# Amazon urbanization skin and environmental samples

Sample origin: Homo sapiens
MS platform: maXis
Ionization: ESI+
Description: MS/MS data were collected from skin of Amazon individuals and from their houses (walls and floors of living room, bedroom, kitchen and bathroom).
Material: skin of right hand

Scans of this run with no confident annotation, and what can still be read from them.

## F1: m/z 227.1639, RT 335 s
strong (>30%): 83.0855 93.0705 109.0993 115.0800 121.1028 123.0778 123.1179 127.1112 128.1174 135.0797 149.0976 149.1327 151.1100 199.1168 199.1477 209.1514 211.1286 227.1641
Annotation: Ion formula C13H23O3+; adduct and structure open. Some main peaks are unassigned, so the spectrum may be mixed.

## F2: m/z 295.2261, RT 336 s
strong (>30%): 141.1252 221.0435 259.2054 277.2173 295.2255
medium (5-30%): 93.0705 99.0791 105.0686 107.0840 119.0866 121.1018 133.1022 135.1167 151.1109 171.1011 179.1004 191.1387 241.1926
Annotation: Ion formula C18H31O3+; adduct and structure open.

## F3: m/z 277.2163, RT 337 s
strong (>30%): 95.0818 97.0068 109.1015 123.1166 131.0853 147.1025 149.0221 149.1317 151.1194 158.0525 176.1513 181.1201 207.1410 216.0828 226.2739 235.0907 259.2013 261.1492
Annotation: Tentative composition C18H29O2+. Some main peaks are unassigned, so the spectrum may be mixed.

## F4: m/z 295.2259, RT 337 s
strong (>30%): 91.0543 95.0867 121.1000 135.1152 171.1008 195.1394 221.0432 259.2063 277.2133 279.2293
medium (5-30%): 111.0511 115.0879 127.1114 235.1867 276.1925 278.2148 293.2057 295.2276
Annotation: Ion formula C18H31O3+; adduct and structure open. A better scan would help confirm this. Some main peaks are unassigned, so the spectrum may be mixed.

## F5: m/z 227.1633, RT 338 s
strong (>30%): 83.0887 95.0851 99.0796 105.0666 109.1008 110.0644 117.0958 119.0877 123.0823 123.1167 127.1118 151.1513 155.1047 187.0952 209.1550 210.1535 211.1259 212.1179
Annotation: Tentative composition C13H23O3+. Some main peaks are unassigned, so the spectrum may be mixed.

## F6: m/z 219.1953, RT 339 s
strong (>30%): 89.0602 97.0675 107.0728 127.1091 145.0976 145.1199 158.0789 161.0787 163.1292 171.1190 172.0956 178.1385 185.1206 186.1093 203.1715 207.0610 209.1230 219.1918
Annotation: Tentative composition C12H27O3+. This spectrum alone may not be enough to confirm it. Some main peaks are unassigned, so the spectrum may be mixed.

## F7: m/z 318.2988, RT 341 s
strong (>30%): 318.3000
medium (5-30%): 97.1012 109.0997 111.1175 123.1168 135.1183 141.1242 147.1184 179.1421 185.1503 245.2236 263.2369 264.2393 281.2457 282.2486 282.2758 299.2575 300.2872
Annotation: Mass differences fit H2O to 300.2872, 2 H2O to 282.2758. Fragments with one fitting formula: 111.1175 C8H15+, 97.1012 C7H13+.

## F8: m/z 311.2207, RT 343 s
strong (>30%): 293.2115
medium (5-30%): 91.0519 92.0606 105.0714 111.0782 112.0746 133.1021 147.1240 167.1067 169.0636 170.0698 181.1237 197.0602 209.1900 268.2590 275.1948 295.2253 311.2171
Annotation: Tentative composition C18H31O4+. A better scan would help confirm this.

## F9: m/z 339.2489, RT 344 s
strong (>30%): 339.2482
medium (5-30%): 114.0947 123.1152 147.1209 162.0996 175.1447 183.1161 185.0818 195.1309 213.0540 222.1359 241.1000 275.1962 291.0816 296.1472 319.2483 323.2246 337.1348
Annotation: Tentative composition C18H36NaO4+. This ion alone may not settle the call. Some main peaks are unassigned, so the spectrum may be mixed.

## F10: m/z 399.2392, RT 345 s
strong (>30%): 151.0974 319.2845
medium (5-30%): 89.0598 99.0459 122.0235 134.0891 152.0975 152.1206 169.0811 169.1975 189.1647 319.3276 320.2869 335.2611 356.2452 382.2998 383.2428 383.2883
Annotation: Fragments with one fitting formula: 89.0598 C4H9O2+.

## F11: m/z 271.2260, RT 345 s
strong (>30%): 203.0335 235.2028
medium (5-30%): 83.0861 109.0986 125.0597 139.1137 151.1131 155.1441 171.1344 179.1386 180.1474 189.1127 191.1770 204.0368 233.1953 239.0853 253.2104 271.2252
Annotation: Tentative composition C16H31O3+. A better scan would help confirm this. Some main peaks are unassigned, so the spectrum may be mixed.

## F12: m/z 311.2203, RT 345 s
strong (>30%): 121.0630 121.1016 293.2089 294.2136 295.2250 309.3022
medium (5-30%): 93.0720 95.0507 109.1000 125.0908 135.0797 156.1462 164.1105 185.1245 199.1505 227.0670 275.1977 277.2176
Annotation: Tentative composition C18H31O4+. A better scan would help confirm this. Some main peaks are unassigned, so the spectrum may be mixed.

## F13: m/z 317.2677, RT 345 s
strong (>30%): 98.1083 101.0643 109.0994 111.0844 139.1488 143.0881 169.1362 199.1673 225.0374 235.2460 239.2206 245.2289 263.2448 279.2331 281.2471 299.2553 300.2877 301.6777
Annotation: Tentative composition C18H37O4+. Some main peaks are unassigned, so the spectrum may be mixed.

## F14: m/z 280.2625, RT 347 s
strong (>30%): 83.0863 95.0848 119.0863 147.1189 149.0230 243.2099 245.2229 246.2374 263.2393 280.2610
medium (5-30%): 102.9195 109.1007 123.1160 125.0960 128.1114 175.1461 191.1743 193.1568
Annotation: Fragments with one fitting formula: 109.1007 C8H13+, 83.0863 C6H11+.

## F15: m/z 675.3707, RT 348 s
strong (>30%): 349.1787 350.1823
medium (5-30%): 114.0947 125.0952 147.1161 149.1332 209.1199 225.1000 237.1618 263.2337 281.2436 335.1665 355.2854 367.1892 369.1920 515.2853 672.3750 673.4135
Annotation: Fragments with one fitting formula: 149.1332 C11H17+.

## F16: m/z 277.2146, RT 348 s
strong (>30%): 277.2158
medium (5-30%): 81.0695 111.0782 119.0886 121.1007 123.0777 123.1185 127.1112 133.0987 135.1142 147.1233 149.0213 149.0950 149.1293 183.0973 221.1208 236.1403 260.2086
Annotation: Tentative composition C18H29O2+. A better scan would help confirm this.

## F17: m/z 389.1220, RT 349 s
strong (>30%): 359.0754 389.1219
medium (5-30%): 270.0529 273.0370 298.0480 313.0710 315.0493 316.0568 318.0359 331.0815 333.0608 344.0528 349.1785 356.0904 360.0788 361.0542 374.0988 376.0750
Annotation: Ion formula C20H21O8+; adduct and structure open. Estimated probability 1.00.
Annotated peaks: 389.1219 = C20H21O8+ precursor | 374.0988 = C19H18O8+• | 359.0754 = C18H15O8+ | 333.0608 = C16H13O8+ | 331.0815 = C17H15O7+ | 316.0568 = C16H12O7+• | 315.0493 = C16H11O7+ | 313.0710 = C17H13O6+ | 298.0480 = C16H10O6+• | 270.0529 = C15H10O5+•

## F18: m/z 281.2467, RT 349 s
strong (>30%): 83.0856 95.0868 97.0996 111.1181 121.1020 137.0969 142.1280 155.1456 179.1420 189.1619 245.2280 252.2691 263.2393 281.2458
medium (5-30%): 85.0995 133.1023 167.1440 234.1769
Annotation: Fragments with one fitting formula: 167.1440 C11H19O+, 137.0969 C9H13O+, 121.1020 C9H13+, 83.0856 C6H11+.

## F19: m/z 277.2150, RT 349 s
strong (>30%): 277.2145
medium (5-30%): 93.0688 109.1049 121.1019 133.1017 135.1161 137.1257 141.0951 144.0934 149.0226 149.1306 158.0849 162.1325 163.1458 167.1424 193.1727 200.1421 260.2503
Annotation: Tentative composition C18H29O2+. May be an in-source fragment.

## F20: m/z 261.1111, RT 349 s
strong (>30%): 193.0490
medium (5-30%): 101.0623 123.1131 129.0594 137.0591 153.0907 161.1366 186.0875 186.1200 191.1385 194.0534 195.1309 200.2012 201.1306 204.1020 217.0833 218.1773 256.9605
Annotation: Tentative composition C15H17O4+. Estimated probability 0.62.
Annotated peaks: 193.0490 = C10H9O4+ | 153.0907 = C9H13O2+ | 137.0591 = C8H9O2+

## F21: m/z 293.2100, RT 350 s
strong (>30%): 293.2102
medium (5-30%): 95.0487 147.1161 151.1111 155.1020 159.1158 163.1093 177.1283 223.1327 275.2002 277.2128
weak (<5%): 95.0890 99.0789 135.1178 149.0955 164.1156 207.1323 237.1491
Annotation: Tentative composition C18H29O3+. Estimated probability 0.81.
Annotated peaks: 293.2102 = C18H29O3+ precursor | 275.2002 = C18H27O2+ | 237.1491 = C14H21O3+ | 223.1327 = C13H19O3+ | 177.1283 = C12H17O+ | 159.1158 = C12H15+ | 151.1111 = C10H15O+ | 149.0955 = C10H13O+ | 147.1161 = C11H15+ | 135.1178 = C10H15+ | 95.0487 = C6H7O+

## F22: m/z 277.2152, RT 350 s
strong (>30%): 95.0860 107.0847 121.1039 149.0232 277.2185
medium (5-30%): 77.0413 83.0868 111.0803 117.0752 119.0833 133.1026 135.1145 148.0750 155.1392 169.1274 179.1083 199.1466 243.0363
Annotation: Fragments with one fitting formula: 95.0860 C7H11+.

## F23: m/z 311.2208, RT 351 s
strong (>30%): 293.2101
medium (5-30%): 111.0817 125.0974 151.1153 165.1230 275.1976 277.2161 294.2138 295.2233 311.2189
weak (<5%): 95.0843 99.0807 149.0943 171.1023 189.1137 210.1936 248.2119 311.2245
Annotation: Ion C18H31O4+, likely [M+H]+ of C18H30O4; structure open. A better scan would help confirm this. Estimated probability 0.73.
Annotated peaks: 311.2245 = C18H31O4+ precursor | 311.2189 = C18H31O4+ precursor | 293.2101 = C18H29O3+ | 171.1023 = C9H15O3+

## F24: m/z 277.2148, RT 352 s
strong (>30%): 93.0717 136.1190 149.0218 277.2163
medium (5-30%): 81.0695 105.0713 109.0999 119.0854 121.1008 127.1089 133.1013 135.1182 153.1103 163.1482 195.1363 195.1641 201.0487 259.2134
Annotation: Fragments with one fitting formula: 163.1482 C12H19+, 133.1013 C10H13+, 121.1008 C9H13+, 119.0854 C9H11+, 81.0695 C6H9+.

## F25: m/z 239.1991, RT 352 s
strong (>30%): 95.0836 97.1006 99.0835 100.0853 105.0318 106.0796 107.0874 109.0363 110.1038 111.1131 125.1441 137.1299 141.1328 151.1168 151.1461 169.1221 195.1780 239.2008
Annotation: Tentative composition C15H27O2+. A better scan would help confirm this. Some main peaks are unassigned, so the spectrum may be mixed.
